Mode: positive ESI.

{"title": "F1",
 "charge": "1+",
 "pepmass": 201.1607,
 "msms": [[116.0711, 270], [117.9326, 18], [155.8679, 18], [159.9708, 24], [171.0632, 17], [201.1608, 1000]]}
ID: C10H21N2O2+; most likely C10H20N2O2 as [M+H]+. No structure assigned. tR 2.9 min.
Peak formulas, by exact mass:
201.1608 C10H21N2O2+ (precursor)
116.0711 C5H10NO2+ (loss of C5H11N)
Structure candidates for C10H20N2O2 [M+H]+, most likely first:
methyl 2-amino-4-piperidin-1-ylbutanoate, COC(=O)C(N)CCN1CCCCC1, p=0.28
other, p=0.72

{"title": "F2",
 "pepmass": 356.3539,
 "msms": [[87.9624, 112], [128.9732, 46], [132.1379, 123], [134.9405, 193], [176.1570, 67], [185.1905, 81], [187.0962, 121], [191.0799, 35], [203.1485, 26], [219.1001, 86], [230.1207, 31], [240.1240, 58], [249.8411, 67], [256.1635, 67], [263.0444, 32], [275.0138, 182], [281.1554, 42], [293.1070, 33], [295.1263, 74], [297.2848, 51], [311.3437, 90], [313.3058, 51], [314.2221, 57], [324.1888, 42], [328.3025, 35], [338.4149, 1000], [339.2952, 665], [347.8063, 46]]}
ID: Tentative composition C22H46NO2+. Much of the strong signal is not assigned to this ion. tR 2.9 min.

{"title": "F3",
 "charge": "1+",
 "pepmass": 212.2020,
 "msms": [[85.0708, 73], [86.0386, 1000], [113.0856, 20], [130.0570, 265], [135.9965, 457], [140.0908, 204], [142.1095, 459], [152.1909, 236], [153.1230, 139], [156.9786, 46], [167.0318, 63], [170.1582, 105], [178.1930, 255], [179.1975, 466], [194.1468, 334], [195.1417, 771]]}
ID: Tentative composition C13H26NO+. This scan alone may not settle the call. Much of the strong signal is not assigned to this ion. tR 3.0 min.

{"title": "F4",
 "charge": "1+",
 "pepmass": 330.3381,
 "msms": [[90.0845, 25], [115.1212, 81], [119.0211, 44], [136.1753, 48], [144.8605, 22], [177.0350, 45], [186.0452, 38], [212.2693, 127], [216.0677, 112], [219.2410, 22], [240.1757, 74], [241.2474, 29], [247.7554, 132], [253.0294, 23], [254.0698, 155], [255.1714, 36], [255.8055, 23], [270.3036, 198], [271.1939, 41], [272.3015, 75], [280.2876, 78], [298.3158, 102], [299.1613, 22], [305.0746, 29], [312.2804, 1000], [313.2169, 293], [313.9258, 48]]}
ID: Tentative composition C20H44NO2+. Much of the strong signal is not assigned to this ion. tR 3.3 min.

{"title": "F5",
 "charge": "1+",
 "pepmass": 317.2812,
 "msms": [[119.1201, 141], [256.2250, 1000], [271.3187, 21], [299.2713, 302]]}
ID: Tentative composition C17H37N2O3+. This ion alone may not settle the call. tR 3.4 min.

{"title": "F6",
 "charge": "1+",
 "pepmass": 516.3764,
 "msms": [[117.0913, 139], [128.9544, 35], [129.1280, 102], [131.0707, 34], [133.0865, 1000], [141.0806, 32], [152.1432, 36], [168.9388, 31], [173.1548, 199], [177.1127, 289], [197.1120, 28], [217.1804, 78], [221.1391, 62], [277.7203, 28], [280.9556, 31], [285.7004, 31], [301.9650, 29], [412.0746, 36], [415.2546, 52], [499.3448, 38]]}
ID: Tentatively CCCCCCOCCOCCOCCOCCOCCOCCOCCOCCOCCO (C24H50O10, [M+NH4]+). tR 3.5 min.
Peak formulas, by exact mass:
415.2546 C18H39O10+ (loss of C6H15N)
221.1391 C10H21O5+
217.1804 C12H25O3+
177.1127 C8H17O4+
173.1548 C10H21O2+
133.0865 C6H13O3+
129.1280 C8H17O+
117.0913 C6H13O2+
Structure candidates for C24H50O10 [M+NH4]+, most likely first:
CCCCCCOCCOCCOCCOCCOCCOCCOCCOCCOCCO, p=0.61
CCC(C)CCOCCOCCOCCOCCOCCOCCOCCOCCOCCO (in silico), p=0.03
other, p=0.36

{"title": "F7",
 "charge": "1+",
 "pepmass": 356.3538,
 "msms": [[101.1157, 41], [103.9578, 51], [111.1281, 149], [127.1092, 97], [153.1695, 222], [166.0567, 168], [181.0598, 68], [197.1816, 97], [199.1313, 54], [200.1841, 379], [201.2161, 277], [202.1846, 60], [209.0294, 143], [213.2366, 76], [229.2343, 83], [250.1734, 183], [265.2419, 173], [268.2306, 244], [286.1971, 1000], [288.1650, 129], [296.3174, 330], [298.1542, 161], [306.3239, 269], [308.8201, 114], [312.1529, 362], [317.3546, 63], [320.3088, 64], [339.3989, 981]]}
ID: Tentative composition C22H46NO2+. Much of the strong signal is not assigned to this ion. tR 3.5 min.

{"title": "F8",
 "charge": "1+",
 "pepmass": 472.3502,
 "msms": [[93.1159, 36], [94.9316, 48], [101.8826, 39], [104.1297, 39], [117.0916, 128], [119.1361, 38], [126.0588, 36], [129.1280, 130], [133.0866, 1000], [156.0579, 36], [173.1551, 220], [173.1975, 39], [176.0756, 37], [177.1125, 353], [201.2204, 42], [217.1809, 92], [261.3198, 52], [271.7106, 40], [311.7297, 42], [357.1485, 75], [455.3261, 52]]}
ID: Tentatively CCCCCCOCCOCCOCCOCCOCCOCCOCCOCCO (C22H46O9, [M+NH4]+). Class: Organooxygen compounds. tR 3.5 min.
Peak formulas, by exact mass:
217.1809 C12H25O3+
177.1125 C8H17O4+
173.1551 C10H21O2+
133.0866 C6H13O3+
129.1280 C8H17O+
117.0916 C6H13O2+
Structure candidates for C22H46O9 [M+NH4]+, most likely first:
CCCCCCOCCOCCOCCOCCOCCOCCOCCOCCO, p=0.63
CCC(C)CCOCCOCCOCCOCCOCCOCCOCCOCCO, p=0.08
other, p=0.29

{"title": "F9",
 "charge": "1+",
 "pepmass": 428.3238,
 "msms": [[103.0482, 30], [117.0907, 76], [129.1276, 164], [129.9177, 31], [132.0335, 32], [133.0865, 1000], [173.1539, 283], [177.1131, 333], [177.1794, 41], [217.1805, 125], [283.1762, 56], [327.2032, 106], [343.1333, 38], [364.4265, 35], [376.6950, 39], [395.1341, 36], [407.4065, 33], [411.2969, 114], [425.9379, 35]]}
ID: Tentatively CCCCCCOCCOCCOCCOCCOCCOCCOCCO (C20H42O8, [M+NH4]+). Class: Organooxygen compounds. tR 3.5 min.
Peak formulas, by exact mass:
411.2969 C20H43O8+ (loss of NH3)
327.2032 C14H31O8+ (loss of C6H15N)
283.1762 C12H27O7+ (loss of C8H19NO)
217.1805 C12H25O3+
177.1131 C8H17O4+
173.1539 C10H21O2+
133.0865 C6H13O3+
129.1276 C8H17O+
117.0907 C6H13O2+
Structure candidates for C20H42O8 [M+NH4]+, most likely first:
CCCCCCOCCOCCOCCOCCOCCOCCOCCO, p=0.51
CCC(C)CCOCCOCCOCCOCCOCCOCCOCCO, p=0.10
CC(C)(C)CCOCCOCCOCCOCCOCCOCCOCCO, p=0.06
CCCC(C)COCCOCCOCCOCCOCCOCCOCCO, p=0.03
other, p=0.30

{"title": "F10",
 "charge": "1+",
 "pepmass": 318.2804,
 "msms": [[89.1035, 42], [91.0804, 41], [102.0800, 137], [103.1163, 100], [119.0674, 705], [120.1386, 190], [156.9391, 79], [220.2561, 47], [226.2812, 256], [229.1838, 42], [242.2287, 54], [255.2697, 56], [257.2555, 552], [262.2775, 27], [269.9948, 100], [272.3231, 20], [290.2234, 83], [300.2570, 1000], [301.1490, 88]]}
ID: Ion formula C21H36NO+; adduct and structure open. Much of the strong signal is not assigned to this ion. tR 3.6 min.

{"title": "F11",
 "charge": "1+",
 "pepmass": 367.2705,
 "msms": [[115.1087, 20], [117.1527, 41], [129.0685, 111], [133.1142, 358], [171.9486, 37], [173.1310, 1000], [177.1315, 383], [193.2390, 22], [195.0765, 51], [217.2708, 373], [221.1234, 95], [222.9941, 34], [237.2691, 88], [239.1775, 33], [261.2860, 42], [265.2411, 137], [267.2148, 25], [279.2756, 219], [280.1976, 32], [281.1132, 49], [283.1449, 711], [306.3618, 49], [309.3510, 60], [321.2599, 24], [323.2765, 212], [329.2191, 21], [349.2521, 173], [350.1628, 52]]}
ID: Ion formula C18H39O7+; adduct and structure open. This scan alone may not settle the call. Much of the strong signal is not assigned to this ion. tR 3.6 min.

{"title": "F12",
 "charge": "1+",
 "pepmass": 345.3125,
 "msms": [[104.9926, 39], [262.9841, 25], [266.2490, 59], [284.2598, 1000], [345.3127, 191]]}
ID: Tentative composition C19H41N2O3+. tR 3.7 min.
Peak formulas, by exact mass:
345.3127 C19H41N2O3+ (precursor)
284.2598 C17H34NO2+ (loss of C2H7NO)
266.2490 C17H32NO+ (loss of C2H9NO2)
Structure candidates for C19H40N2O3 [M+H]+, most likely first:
C[N+](C)([O-])CCCNC(=O)CCCCCCCCCCCCCO (in silico), p=0.13
other, p=0.87

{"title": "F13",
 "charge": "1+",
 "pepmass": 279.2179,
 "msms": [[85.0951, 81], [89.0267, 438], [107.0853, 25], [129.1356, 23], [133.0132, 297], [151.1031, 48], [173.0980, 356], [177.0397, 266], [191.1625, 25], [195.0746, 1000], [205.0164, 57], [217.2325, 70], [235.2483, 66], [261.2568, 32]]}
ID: Ion formula C14H31O5+; adduct and structure open. This scan alone may not settle the call. Much of the strong signal is not assigned to this ion. tR 3.7 min.

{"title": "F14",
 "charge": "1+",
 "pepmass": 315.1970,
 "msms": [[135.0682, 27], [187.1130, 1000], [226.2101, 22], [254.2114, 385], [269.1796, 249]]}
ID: Tentative composition C20H27O3+. tR 3.8 min.
Peak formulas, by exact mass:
187.1130 C13H15O+ (loss of C7H12O2)
Structure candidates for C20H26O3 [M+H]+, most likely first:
CC(C)c1ccc2c(c1)C(=O)CC1C(C)(C(=O)O)CCCC21C, p=0.12
other, p=0.88

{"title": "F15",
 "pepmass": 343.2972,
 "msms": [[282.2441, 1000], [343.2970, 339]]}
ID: Tentative composition C19H39N2O3+. tR 3.9 min.
Peak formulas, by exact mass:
343.2970 C19H39N2O3+ (precursor)
282.2441 C17H32NO2+ (loss of C2H7NO)

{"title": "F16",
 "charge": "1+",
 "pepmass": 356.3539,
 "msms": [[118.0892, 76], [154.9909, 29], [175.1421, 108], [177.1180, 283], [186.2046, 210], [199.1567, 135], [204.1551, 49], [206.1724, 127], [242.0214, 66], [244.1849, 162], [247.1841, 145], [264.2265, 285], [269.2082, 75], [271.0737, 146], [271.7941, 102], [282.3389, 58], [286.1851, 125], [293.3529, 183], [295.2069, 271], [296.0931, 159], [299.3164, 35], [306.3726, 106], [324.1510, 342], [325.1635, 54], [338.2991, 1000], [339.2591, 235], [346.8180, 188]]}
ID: Tentative composition C22H46NO2+. Much of the strong signal is not assigned to this ion. tR 4.0 min.

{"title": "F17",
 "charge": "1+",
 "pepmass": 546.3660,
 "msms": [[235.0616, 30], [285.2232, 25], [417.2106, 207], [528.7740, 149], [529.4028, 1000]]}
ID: Ion formula C28H52NO9+; adduct and structure open. This scan alone may not settle the call. Much of the strong signal is not assigned to this ion. tR 4.1 min.

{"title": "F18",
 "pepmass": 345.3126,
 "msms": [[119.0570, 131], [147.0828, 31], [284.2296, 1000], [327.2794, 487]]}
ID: Tentative composition C19H41N2O3+. This scan alone may not settle the call. Much of the strong signal is not assigned to this ion. tR 4.1 min.

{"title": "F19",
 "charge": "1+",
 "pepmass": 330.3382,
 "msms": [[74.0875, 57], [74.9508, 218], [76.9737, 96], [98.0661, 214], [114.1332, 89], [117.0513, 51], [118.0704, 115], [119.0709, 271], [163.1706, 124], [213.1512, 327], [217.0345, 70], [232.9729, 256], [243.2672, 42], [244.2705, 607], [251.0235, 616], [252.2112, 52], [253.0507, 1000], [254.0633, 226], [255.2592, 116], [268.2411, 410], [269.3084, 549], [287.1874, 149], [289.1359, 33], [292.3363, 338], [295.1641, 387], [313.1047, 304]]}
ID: Tentative composition C20H44NO2+. Much of the strong signal is not assigned to this ion. tR 4.2 min.

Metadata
Source: Homo sapiens
MS platform: LTQ Orbitrap Velos
Preparation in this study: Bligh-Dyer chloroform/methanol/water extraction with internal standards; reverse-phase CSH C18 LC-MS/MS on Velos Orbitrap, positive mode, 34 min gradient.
This injection: material: cells; treatment: viral protein NSP13 plasmid; time: 48 h; strain: HEK293T
Data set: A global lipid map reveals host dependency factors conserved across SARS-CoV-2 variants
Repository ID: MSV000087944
